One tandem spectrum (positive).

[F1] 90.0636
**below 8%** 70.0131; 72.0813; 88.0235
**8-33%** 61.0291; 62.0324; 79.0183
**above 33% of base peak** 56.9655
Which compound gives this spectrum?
Mass differences fit C2H4 to 62.0324. RT = 1.8 min

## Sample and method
MS platform: Q Exactive Plus
Sample: setting: city: Blue Springs; method: C18 reverse phase, positive mode, Q Exactive Plus; material: backyard soil; extract: methanol/dichloromethane/ethyl acetate/acetonitrile 1:1:1:1; state: MO
Project: Universtiy of Oklahoma USA soils 2019
Accession: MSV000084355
